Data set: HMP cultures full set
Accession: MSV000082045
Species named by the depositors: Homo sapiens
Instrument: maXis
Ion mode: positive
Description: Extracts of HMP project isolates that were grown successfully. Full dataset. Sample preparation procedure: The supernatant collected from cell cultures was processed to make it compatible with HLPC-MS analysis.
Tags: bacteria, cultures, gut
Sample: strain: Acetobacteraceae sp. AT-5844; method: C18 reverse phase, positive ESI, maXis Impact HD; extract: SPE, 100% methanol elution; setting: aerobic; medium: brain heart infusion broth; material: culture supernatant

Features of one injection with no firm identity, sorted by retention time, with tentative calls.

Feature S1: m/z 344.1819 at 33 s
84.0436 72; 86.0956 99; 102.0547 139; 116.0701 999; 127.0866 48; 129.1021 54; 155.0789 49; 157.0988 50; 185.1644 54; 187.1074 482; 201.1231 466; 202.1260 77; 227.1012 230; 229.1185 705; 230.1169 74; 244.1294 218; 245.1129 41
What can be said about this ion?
[M+H]+ of C15H25N3O6; a weak lead is Val-Glu-Pro, CC(C)C(N)C(=O)NC(CCC(=O)O)C(=O)N1CCCC1C(=O)O or something close to it. Class: Carboxylic acids and derivatives. Confidence 0.62.
Candidates for C15H25N3O6 [M+H]+, with the chance of each: Val-Glu-Pro, CC(C)C(N)C(=O)NC(CCC(=O)O)C(=O)N1CCCC1C(=O)O 62%; Glu-Val-Pro, CC(C)C(NC(=O)C(N)CCC(=O)O)C(=O)N1CCCC1C(=O)O 7%; not listed 31%
Assigned peaks: 245.1129 C10H17N2O5+ (C5H9NO lost); 244.1294 C10H18N3O4+; 230.1169 C14H16NO2+; 229.1185 C10H17N2O4+; 227.1012 C10H15N2O4+; 201.1231 C9H17N2O3+; 187.1074 C8H15N2O3+; 185.1644 C10H21N2O+; 129.1021 C6H13N2O+; 127.0866 C6H11N2O+; 116.0701 C5H10NO2+; 102.0547 C4H8NO2+; 86.0956 C5H12N+; 84.0436 C4H6NO+

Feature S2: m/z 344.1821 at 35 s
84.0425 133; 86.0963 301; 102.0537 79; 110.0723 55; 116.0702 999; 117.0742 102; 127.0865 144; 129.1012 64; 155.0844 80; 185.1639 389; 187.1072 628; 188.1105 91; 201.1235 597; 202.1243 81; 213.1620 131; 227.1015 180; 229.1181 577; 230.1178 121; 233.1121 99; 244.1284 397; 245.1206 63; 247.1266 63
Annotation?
Tentative composition C15H26N3O6+. Confidence 0.87.
Assigned peaks: 247.1266 C10H19N2O5+ (C5H7NO lost); 244.1284 C10H18N3O4+; 233.1121 C9H17N2O5+; 230.1178 C14H16NO2+; 229.1181 C10H17N2O4+; 227.1015 C10H15N2O4+; 201.1235 C9H17N2O3+; 187.1072 C8H15N2O3+; 185.1639 C10H21N2O+; 155.0844 C12H11+; 129.1012 C6H13N2O+; 127.0865 C6H11N2O+; 116.0702 C5H10NO2+; 102.0537 C4H8NO2+; 86.0963 C5H12N+

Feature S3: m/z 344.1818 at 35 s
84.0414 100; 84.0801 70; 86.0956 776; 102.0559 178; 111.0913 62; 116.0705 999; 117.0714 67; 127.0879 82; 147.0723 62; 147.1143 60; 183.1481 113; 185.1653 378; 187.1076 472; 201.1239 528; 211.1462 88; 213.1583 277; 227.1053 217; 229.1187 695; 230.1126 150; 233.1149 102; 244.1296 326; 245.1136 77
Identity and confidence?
C15H26N3O6+; most likely C15H25N3O6 as [M+H]+. No structure assigned. This scan alone may not settle the call. Confidence 0.91.
Candidates for C15H25N3O6 [M+H]+, with the chance of each: Glu-Val-Pro, CC(C)C(NC(=O)C(N)CCC(=O)O)C(=O)N1CCCC1C(=O)O 18%; not listed 82%
Assigned peaks: 245.1136 C10H17N2O5+ (C5H9NO lost); 244.1296 C10H18N3O4+; 230.1126 C9H16N3O4+; 229.1187 C10H17N2O4+; 227.1053 C13H13N3O+•; 213.1583 C11H21N2O2+; 201.1239 C9H17N2O3+; 187.1076 C8H15N2O3+; 185.1653 C10H21N2O+; 183.1481 C10H19N2O+; 116.0705 C5H10NO2+; 111.0913 C6H11N2+; 102.0559 C4H8NO2+; 86.0956 C5H12N+; 84.0801 C5H10N+

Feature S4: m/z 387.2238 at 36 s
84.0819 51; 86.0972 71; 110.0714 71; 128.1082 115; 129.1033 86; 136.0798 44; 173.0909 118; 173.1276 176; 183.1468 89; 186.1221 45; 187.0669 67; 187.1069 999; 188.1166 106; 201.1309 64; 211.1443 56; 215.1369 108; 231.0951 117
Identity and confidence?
Tentative composition C17H31N4O6+. Confidence 0.60.
Candidates for C17H30N4O6 [M+H]+, with the chance of each: CC(C)C(NC(=O)C(N)C(C)O)C(=O)N1CCCC1C(=O)N(C)CC(=O)O 11%; CCC(C)C(NC(=O)C(N)CO)C(=O)N1CCCC1C(=O)NC(C)C(=O)O (in silico) 4%; not listed 85%
Assigned peaks: 231.0951 C9H15N2O5+; 215.1369 C10H19N2O3+; 211.1443 C11H19N2O2+; 188.1166 C11H14N3+; 187.1069 C8H15N2O3+; 186.1221 C8H16N3O2+; 173.1276 C8H17N2O2+; 173.0909 C7H13N2O3+; 110.0714 C5H8N3+; 86.0972 C5H12N+

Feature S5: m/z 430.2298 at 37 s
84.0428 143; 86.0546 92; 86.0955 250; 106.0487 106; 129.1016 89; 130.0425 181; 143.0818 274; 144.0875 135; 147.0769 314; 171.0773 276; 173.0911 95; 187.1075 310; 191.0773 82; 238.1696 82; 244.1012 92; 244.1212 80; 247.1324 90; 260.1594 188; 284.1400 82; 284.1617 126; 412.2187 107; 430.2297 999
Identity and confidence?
C18H32N5O7+; most likely C18H31N5O7 as [M+H]+. No structure assigned. This scan alone may not settle the call. Confidence 0.89.
Assigned peaks: 430.2297 precursor; 412.2187 C18H30N5O6+ (H2O lost); 284.1400 C16H18N3O2+; 260.1594 C11H22N3O4+; 247.1324 C15H19O3+; 191.0773 C5H11N4O4+; 187.1075 C8H15N2O3+; 173.0911 C7H13N2O3+; 171.0773 C10H9N3+•; 147.0769 C5H11N2O3+; 143.0818 C6H11N2O2+; 129.1016 C6H13N2O+; 106.0487 C3H8NO3+; 86.0955 C5H12N+

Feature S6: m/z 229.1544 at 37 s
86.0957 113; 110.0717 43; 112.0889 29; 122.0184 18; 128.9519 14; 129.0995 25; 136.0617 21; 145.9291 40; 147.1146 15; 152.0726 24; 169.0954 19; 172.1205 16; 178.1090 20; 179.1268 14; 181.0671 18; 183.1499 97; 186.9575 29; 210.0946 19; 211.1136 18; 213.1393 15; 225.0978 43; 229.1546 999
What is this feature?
C11H21N2O3+; most likely C11H20N2O3 as [M+H]+. No structure assigned.

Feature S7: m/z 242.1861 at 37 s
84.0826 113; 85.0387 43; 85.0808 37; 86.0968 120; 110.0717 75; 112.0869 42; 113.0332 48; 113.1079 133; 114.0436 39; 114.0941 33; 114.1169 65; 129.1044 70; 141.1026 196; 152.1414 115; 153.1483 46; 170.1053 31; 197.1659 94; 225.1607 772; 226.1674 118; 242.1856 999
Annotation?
C12H24N3O2+; most likely C12H23N3O2 as [M+H]+. No structure assigned. Confidence 0.71.
Candidates for C12H23N3O2 [M+H]+, with the chance of each: 3-(4-aminobutyl)-6-(2-methylpropyl)piperazine-2,5-dione, CC(C)CC1NC(=O)C(CCCCN)NC1=O 40%; 3-(4-aminobutyl)-6-[(2S)-butan-2-yl]piperazine-2,5-dione, CCC(C)C1NC(=O)C(CCCCN)NC1=O (in silico) 10%; not listed 50%
Assigned peaks: 242.1856 precursor; 225.1607 C12H21N2O2+ (NH3 lost); 141.1026 C7H13N2O+; 113.1079 C6H13N2+; 113.0332 C4H5N2O2+; 112.0869 C5H10N3+; 110.0717 C5H8N3+; 86.0968 C5H12N+; 85.0387 C3H5N2O+

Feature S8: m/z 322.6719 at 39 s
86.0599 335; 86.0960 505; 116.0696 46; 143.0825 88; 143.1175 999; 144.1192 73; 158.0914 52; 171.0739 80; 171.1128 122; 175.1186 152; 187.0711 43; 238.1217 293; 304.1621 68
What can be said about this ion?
Small ions: 86.0960 C5H12N+, 86.0599 C4H8NO+.

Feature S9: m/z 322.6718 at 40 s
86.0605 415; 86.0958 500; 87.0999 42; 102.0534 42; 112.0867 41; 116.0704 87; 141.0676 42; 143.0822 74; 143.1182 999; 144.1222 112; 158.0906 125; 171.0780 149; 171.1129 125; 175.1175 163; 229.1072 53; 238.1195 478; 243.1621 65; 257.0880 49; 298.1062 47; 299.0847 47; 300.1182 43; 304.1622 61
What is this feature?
Small ions: 116.0704 C5H10NO2+, 86.0958 C5H12N+, 86.0605 C4H8NO+.

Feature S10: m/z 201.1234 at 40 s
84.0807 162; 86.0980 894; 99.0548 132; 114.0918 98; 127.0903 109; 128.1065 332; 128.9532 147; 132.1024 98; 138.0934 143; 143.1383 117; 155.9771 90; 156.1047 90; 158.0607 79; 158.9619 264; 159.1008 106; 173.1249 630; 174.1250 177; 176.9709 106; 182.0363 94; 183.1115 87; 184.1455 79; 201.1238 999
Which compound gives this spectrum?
Tentative composition C9H17N2O3+.

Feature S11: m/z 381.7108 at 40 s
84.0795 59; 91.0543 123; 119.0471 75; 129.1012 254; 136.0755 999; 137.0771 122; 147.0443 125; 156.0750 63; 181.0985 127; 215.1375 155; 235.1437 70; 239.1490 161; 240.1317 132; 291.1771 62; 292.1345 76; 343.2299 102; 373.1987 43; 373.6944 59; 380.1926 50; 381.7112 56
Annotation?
Small ions: 91.0543 C7H7+, 84.0795 C5H10N+.

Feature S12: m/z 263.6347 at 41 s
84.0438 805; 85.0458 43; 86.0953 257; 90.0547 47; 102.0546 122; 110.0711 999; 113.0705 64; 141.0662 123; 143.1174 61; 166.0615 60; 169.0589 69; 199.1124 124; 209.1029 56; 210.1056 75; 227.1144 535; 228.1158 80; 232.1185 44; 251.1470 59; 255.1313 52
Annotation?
No confident match or formula.

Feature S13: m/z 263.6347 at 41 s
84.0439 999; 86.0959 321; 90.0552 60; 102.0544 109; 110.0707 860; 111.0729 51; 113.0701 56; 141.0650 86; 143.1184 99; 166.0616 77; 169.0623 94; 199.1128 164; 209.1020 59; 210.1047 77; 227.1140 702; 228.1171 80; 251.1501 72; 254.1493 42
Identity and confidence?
No annotation.

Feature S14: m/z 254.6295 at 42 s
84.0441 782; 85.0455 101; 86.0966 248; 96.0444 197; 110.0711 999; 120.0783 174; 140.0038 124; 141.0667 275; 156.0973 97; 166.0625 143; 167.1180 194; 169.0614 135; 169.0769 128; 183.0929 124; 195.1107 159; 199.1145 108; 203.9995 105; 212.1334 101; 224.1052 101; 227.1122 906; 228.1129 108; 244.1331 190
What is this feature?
No annotation.

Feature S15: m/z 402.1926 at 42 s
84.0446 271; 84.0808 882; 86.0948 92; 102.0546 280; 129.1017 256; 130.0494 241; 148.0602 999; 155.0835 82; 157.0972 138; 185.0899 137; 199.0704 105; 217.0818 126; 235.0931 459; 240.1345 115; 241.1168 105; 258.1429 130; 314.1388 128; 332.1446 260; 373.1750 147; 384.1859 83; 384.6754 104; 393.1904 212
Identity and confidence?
Small ions: 130.0494 C5H8NO3+, 102.0546 C4H8NO2+, 84.0808 C5H10N+, 84.0446 C4H6NO+.

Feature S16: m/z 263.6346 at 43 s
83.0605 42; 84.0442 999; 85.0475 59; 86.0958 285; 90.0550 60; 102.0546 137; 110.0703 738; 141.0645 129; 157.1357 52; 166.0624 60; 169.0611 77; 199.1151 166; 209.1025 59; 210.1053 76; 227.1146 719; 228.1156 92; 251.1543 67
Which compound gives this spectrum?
No annotation.

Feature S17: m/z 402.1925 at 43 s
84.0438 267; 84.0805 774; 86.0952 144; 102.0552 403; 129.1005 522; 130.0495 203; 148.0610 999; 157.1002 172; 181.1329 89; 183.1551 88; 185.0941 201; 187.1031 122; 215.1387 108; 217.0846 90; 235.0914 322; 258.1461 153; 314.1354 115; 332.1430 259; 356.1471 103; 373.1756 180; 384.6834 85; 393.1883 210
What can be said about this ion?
Small ions: 157.1002 C12H13+, 130.0495 C5H8NO3+, 102.0552 C4H8NO2+, 86.0952 C5H12N+, 84.0805 C5H10N+, 84.0438 C4H6NO+.

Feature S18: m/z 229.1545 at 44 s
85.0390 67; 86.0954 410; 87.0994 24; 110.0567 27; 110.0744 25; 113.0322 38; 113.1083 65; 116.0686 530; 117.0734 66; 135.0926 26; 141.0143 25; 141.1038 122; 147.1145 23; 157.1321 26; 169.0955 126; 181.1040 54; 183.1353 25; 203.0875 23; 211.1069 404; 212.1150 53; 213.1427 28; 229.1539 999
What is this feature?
Composition C11H21N2O3+; not identified further. This scan alone may not settle the call.

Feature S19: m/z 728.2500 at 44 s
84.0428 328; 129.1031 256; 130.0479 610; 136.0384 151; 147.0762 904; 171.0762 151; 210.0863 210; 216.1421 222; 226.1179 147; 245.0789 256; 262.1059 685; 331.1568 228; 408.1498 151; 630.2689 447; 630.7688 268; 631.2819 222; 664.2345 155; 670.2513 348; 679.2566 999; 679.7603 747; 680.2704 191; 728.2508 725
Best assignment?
Mass differences fit CH2O2 + H2O to 664.2345, H3PO4 to 630.2689. Small ions: 129.1031 C6H13N2O+.

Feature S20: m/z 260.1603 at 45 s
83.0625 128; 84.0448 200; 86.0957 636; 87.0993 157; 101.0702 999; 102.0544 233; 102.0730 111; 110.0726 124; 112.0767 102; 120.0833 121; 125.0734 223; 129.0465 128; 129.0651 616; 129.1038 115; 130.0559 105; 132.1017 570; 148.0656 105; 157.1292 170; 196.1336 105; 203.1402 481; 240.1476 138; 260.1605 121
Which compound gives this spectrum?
C11H22N3O4+; most likely C11H21N3O4 as [M+H]+. No structure assigned. Class: Carboxylic acids and derivatives. Confidence 0.86.
Candidates for C11H21N3O4 [M+H]+, with the chance of each: Gln-Leu, CC(C)CC(NC(=O)C(N)CCC(N)=O)C(=O)O 8%; Gln-Ile, CCC(C)C(NC(=O)C(N)CCC(N)=O)C(=O)O 6%; CC(C)CC(NC(=O)CN(C)C(=O)CN)C(=O)O (in silico) 3%; not listed 83%
Assigned peaks: 260.1605 precursor; 132.1017 C6H14NO2+; 129.0651 C5H9N2O2+; 102.0544 C4H8NO2+; 101.0702 C4H9N2O+; 86.0957 C5H12N+; 84.0448 C4H6NO+

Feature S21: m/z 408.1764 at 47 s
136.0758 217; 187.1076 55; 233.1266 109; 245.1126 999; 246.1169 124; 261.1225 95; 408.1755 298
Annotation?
[M+H]+ of C19H25N3O7; probably Tyr-Pro-Glu, NC(Cc1ccc(O)cc1)C(=O)N1CCCC1C(=O)NC(CCC(=O)O)C(=O)O or a near isomer. Class: Polypeptides. Confidence 0.75.
Candidates for C19H25N3O7 [M+H]+, with the chance of each: Tyr-Pro-Glu, NC(Cc1ccc(O)cc1)C(=O)N1CCCC1C(=O)NC(CCC(=O)O)C(=O)O 75%; not listed 25%
Assigned peaks: 408.1755 precursor; 261.1225 C14H17N2O3+; 245.1126 C10H17N2O5+; 233.1266 C13H17N2O2+; 187.1076 C8H15N2O3+; 136.0758 C8H10NO+

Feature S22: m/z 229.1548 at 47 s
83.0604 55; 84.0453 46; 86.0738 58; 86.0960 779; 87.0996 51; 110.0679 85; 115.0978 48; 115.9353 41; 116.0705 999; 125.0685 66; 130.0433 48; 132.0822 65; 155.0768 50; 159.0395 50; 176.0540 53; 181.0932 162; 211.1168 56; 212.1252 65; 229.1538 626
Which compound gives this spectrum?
C11H21N2O3+; most likely C11H20N2O3 as [M+H]+. No structure assigned. Class: Carboxylic acids and derivatives. Confidence 0.90.
Candidates for C11H20N2O3 [M+H]+, with the chance of each: H-Ile-Pro-OH, CCC(C)C(N)C(=O)N1CCCC1C(=O)O 13%; Leucylproline, CC(C)CC(N)C(=O)N1CCCC1C(=O)O 7%; not listed 80%
Assigned peaks: 229.1538 precursor; 116.0705 C5H10NO2+; 86.0960 C5H12N+; 84.0453 C4H6NO+; 83.0604 C4H7N2+
